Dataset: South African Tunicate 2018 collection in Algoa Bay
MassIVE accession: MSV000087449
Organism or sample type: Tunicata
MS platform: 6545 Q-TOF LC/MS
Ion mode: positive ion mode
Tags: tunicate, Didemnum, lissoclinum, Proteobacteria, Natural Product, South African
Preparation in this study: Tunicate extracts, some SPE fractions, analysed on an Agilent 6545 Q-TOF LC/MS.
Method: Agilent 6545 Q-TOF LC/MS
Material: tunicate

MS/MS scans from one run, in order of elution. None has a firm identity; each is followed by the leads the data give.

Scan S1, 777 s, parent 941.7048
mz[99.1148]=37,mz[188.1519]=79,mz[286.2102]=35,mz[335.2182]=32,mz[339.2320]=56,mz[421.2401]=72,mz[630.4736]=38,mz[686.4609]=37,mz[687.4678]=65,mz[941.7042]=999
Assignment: Best ion formula, uncertain: C55H98NaO10+. This scan alone may not settle the call.

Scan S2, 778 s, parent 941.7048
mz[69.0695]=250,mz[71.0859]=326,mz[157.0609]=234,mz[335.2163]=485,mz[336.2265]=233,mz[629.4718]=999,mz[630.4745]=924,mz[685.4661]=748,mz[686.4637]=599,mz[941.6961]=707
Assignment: By mass alone: 157.0609 C6H9N2O3+, 71.0859 C5H11+, 69.0695 C5H9+.

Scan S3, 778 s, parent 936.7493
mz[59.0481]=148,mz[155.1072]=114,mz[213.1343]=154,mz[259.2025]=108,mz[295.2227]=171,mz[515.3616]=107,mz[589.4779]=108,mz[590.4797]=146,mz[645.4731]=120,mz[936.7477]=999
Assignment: Best ion formula, uncertain: C55H102NO10+. This ion alone may not settle the call.

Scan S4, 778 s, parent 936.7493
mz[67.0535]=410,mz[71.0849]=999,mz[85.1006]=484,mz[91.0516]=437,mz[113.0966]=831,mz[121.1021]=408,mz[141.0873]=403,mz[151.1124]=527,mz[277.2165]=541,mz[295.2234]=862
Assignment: Best ion formula, uncertain: C55H102NO10+. This ion alone may not settle the call. Estimated probability 0.88.
Peak formulas, by exact mass: 67.0535 = C5H7+ | 71.0849 = C5H11+ | 85.1006 = C6H13+ | 113.0966 = C7H13O+ | 121.1021 = C9H13+ | 151.1124 = C10H15O+ | 277.2165 = C18H29O2+

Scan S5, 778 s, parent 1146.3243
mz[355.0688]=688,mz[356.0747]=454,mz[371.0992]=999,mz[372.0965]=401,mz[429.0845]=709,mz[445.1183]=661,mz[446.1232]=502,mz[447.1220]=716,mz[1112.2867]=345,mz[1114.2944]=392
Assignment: Likely siloxane background ion. This scan alone may not settle the call. Estimated probability 0.93.

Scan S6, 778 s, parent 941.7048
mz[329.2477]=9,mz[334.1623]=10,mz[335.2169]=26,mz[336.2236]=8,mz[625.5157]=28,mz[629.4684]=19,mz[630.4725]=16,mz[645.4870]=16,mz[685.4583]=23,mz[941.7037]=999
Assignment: Best ion formula, uncertain: C55H98NaO10+. This scan alone may not settle the call.

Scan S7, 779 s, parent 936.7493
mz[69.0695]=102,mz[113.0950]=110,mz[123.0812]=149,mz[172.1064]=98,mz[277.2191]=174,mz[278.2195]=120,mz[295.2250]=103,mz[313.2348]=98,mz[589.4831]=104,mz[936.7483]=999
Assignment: Best ion formula, uncertain: C55H102NO10+. This ion alone may not settle the call.

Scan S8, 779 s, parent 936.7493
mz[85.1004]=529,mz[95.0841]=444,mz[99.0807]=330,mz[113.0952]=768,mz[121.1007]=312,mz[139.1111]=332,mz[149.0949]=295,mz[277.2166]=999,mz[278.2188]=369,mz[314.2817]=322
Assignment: Best ion formula, uncertain: C55H102NO10+.
Peak formulas, by exact mass: 85.1004 = C6H13+ | 99.0807 = C6H11O+ | 113.0952 = C7H13O+ | 121.1007 = C9H13+ | 139.1111 = C9H15O+ | 277.2166 = C18H29O2+

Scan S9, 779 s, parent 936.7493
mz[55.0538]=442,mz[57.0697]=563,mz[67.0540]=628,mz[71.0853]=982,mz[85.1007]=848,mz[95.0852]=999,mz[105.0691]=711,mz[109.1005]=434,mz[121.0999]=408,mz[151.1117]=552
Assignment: Best ion formula, uncertain: C55H102NO10+.
Peak formulas, by exact mass: 55.0538 = C4H7+ | 57.0697 = C4H9+ | 67.0540 = C5H7+ | 71.0853 = C5H11+ | 85.1007 = C6H13+ | 95.0852 = C7H11+ | 105.0691 = C8H9+ | 109.1005 = C8H13+ | 151.1117 = C10H15O+

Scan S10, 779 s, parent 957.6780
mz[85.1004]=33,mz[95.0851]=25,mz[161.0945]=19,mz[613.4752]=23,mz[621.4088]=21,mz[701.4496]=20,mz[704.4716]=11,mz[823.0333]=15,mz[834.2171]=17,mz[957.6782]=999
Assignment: A weak lead: PI O-42:1, C51H99O12P, [M+Na]+. Estimated probability 0.60.
Peak formulas, by exact mass: 85.1004 = C6H13+ | 95.0851 = C7H11+ | 161.0945 = C9H14NaO+ | 957.6782 = C51H99NaO12P+ precursor

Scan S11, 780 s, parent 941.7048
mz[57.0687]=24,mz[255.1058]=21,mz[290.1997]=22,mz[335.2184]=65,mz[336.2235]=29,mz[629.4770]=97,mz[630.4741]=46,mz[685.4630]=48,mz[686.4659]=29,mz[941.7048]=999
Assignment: C55H98NaO10+; most likely C55H98O10 as [M+Na]+. No structure assigned. Likely class: Glycerolipids. Estimated probability 0.81.
Peak formulas, by exact mass: 255.1058 = C9H19O8+ | 335.2184 = C18H32NaO4+ | 685.4630 = C39H66NaO8+ | 941.7048 = C55H98NaO10+ precursor

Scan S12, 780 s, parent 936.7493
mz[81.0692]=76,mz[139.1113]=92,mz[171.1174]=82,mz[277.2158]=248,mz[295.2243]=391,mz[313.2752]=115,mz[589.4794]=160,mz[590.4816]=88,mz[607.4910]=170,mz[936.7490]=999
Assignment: Best ion formula, uncertain: C55H102NO10+. This ion alone may not settle the call. Estimated probability 0.88.
Peak formulas, by exact mass: 81.0692 = C6H9+ | 139.1113 = C9H15O+ | 171.1174 = C13H15+ | 277.2158 = C18H29O2+ | 313.2752 = C19H37O3+ | 589.4794 = C37H65O5+ | 607.4910 = C37H67O6+ | 936.7490 = C55H102NO10+ precursor

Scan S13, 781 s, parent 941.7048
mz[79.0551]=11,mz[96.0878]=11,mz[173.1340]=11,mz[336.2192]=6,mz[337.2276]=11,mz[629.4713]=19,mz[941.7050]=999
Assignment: Best ion formula, uncertain: C55H98NaO10+. This scan alone may not settle the call.

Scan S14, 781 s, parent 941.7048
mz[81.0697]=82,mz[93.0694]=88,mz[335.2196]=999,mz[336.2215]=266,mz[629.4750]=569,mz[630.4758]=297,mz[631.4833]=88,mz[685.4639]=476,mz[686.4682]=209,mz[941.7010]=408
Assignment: C55H98NaO10+; most likely C55H98O10 as [M+Na]+. No structure assigned. Likely class: Glycerolipids. Estimated probability 0.87.
Peak formulas, by exact mass: 81.0697 = C6H9+ | 93.0694 = C7H9+ | 685.4639 = C39H66NaO8+ | 941.7010 = C55H98NaO10+ precursor

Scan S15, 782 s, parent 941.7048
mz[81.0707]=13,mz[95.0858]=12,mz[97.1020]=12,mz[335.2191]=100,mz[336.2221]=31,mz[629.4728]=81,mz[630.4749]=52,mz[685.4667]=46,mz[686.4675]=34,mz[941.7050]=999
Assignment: C55H98NaO10+; most likely C55H98O10 as [M+Na]+. No structure assigned. Estimated probability 0.87.
Peak formulas, by exact mass: 81.0707 = C6H9+ | 95.0858 = C7H11+ | 97.1020 = C7H13+ | 335.2191 = C18H32NaO4+ | 629.4728 = C37H66NaO6+ | 685.4667 = C39H66NaO8+ | 941.7050 = C55H98NaO10+ precursor

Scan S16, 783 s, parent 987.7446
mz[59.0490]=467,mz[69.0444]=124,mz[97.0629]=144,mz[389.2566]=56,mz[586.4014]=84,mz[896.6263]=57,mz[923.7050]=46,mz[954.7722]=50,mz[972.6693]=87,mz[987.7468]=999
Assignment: By mass alone: 69.0444 C3H5N2+, 59.0490 C3H7O+.

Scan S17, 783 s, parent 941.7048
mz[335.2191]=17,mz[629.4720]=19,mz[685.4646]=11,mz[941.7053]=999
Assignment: C55H98NaO10+; most likely C55H98O10 as [M+Na]+. No structure assigned. Estimated probability 0.84.
Peak formulas, by exact mass: 335.2191 = C18H32NaO4+ | 629.4720 = C37H66NaO6+ | 685.4646 = C39H66NaO8+ | 941.7053 = C55H98NaO10+ precursor

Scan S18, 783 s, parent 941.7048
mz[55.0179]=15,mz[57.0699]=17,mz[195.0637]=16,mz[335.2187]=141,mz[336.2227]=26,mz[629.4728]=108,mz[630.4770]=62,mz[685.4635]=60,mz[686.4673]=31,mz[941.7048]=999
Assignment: C55H98NaO10+; most likely C55H98O10 as [M+Na]+. No structure assigned. Estimated probability 0.87.
Peak formulas, by exact mass: 55.0179 = C3H3O+ | 57.0699 = C4H9+ | 195.0637 = C8H12NaO4+ | 335.2187 = C18H32NaO4+ | 629.4728 = C37H66NaO6+ | 685.4635 = C39H66NaO8+ | 941.7048 = C55H98NaO10+ precursor

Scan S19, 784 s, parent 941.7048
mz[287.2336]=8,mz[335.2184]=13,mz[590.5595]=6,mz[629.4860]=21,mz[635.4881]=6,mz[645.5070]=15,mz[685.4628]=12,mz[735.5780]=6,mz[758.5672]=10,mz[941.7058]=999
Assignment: Best ion formula, uncertain: C55H98NaO10+. Likely class: Glycerolipids. This scan alone may not settle the call. Estimated probability 0.82.
Peak formulas, by exact mass: 287.2336 = C18H32NaO+ | 335.2184 = C18H32NaO4+ | 685.4628 = C39H66NaO8+ | 941.7058 = C55H98NaO10+ precursor

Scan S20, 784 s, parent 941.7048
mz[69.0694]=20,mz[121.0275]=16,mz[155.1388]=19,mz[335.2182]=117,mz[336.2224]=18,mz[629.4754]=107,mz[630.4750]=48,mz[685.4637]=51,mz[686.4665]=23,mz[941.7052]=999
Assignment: C55H98NaO10+; most likely C55H98O10 as [M+Na]+. No structure assigned. Estimated probability 0.87.
Peak formulas, by exact mass: 69.0694 = C5H9+ | 121.0275 = C7H5O2+ | 335.2182 = C18H32NaO4+ | 685.4637 = C39H66NaO8+ | 941.7052 = C55H98NaO10+ precursor

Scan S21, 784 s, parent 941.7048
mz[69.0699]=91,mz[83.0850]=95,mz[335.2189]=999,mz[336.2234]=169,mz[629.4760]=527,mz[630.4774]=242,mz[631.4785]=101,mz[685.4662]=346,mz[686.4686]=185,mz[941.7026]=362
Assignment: C55H98NaO10+; most likely C55H98O10 as [M+Na]+. No structure assigned. Likely class: Glycerolipids. Estimated probability 0.87.
Peak formulas, by exact mass: 69.0699 = C5H9+ | 83.0850 = C6H11+ | 335.2189 = C18H32NaO4+ | 685.4662 = C39H66NaO8+ | 686.4686 = C39H67NaO8+• | 941.7026 = C55H98NaO10+ precursor

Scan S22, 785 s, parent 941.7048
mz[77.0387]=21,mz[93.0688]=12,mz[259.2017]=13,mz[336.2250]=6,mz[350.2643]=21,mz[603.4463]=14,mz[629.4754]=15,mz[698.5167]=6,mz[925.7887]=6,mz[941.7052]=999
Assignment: C55H98NaO10+; most likely C55H98O10 as [M+Na]+. No structure assigned. This scan alone may not settle the call. Estimated probability 0.78.
Peak formulas, by exact mass: 77.0387 = C6H5+ | 259.2017 = C16H28NaO+ | 941.7052 = C55H98NaO10+ precursor

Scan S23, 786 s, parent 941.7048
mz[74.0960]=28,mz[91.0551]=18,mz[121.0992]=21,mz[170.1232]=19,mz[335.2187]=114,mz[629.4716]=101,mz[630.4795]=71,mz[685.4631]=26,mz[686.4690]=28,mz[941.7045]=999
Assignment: C55H98NaO10+; most likely C55H98O10 as [M+Na]+. No structure assigned. This scan alone may not settle the call. Estimated probability 0.78.
Peak formulas, by exact mass: 91.0551 = C7H7+ | 335.2187 = C18H32NaO4+ | 629.4716 = C37H66NaO6+ | 630.4795 = C37H67NaO6+• | 685.4631 = C39H66NaO8+ | 686.4690 = C39H67NaO8+• | 941.7045 = C55H98NaO10+ precursor

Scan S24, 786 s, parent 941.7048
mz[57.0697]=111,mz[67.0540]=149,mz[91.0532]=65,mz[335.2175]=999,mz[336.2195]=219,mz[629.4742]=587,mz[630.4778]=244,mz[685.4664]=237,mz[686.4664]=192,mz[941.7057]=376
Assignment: C55H98NaO10+; most likely C55H98O10 as [M+Na]+. No structure assigned. Estimated probability 0.86.
Peak formulas, by exact mass: 57.0697 = C4H9+ | 67.0540 = C5H7+ | 91.0532 = C7H7+ | 335.2175 = C18H32NaO4+ | 685.4664 = C39H66NaO8+ | 941.7057 = C55H98NaO10+ precursor

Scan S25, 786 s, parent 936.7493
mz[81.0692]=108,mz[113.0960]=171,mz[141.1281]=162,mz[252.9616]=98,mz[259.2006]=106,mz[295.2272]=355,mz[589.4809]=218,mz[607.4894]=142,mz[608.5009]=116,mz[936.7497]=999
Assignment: Best ion formula, uncertain: C55H102NO10+. This scan alone may not settle the call. Estimated probability 0.78.
Peak formulas, by exact mass: 81.0692 = C6H9+ | 113.0960 = C7H13O+ | 141.1281 = C9H17O+ | 295.2272 = C18H31O3+ | 589.4809 = C37H65O5+ | 607.4894 = C37H67O6+ | 608.5009 = C37H68O6+• | 936.7497 = C55H102NO10+ precursor

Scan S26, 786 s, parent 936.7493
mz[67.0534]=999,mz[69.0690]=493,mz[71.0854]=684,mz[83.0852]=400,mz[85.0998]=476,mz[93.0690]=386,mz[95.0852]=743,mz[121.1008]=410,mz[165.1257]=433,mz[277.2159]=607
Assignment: Best ion formula, uncertain: C55H102NO10+.
Peak formulas, by exact mass: 67.0534 = C5H7+ | 69.0690 = C5H9+ | 71.0854 = C5H11+ | 83.0852 = C6H11+ | 93.0690 = C7H9+ | 95.0852 = C7H11+ | 121.1008 = C9H13+ | 277.2159 = C18H29O2+

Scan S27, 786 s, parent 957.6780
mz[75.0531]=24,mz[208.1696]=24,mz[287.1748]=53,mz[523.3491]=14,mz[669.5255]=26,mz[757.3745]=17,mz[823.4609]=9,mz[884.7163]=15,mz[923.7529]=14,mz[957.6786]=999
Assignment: Best ion formula, uncertain: C53H98O12P+. This scan alone may not settle the call.

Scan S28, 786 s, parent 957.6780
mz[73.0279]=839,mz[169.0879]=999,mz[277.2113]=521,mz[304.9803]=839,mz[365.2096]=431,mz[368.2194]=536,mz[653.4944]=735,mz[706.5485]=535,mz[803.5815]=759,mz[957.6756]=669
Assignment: Best ion formula, uncertain: C53H98O12P+. This scan alone may not settle the call.

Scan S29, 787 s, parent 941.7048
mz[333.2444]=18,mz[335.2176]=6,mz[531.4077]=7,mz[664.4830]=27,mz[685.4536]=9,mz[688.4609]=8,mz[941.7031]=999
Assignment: Best ion formula, uncertain: C55H98NaO10+. This scan alone may not settle the call.

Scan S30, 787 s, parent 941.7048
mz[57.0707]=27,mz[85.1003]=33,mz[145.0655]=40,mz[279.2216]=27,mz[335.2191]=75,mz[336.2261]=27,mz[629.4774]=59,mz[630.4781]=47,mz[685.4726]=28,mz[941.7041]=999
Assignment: C55H98NaO10+; most likely C55H98O10 as [M+Na]+. No structure assigned. Likely class: Glycerolipids. This scan alone may not settle the call. Estimated probability 0.78.
Peak formulas, by exact mass: 57.0707 = C4H9+ | 85.1003 = C6H13+ | 145.0655 = C10H9O+ | 335.2191 = C18H32NaO4+ | 941.7041 = C55H98NaO10+ precursor

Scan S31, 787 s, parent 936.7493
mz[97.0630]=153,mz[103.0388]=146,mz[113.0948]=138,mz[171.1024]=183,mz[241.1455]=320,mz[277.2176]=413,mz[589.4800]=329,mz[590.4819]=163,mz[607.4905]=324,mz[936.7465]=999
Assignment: Best ion formula, uncertain: C55H102NO10+. This scan alone may not settle the call. Estimated probability 0.76.
Peak formulas, by exact mass: 103.0388 = C4H7O3+ | 171.1024 = C9H15O3+ | 241.1455 = C16H19NO+• | 277.2176 = C18H29O2+ | 589.4800 = C37H65O5+ | 607.4905 = C37H67O6+ | 936.7465 = C55H102NO10+ precursor

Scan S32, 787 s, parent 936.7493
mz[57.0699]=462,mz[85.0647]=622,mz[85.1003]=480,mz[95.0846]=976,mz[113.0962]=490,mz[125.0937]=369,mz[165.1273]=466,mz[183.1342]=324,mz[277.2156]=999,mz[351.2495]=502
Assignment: Best ion formula, uncertain: C55H102NO10+.
Peak formulas, by exact mass: 57.0699 = C4H9+ | 85.0647 = C5H9O+ | 85.1003 = C6H13+ | 95.0846 = C7H11+ | 113.0962 = C7H13O+ | 165.1273 = C11H17O+ | 277.2156 = C18H29O2+

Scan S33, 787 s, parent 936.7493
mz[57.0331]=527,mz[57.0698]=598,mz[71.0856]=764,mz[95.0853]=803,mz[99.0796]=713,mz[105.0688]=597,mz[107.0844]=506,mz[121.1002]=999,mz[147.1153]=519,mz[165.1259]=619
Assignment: Best ion formula, uncertain: C55H102NO10+.
Peak formulas, by exact mass: 57.0331 = C3H5O+ | 57.0698 = C4H9+ | 71.0856 = C5H11+ | 95.0853 = C7H11+ | 99.0796 = C6H11O+ | 105.0688 = C8H9+ | 121.1002 = C9H13+

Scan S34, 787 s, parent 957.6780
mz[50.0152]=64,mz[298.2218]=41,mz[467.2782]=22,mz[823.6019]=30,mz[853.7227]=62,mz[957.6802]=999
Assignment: Likely the lipid PI 44:2 (C53H99O13P, [M+H-H2O]+). This scan alone may not settle the call. Estimated probability 0.73.
Peak formulas, by exact mass: 50.0152 = C4H2+• | 957.6802 = C53H98O12P+ precursor
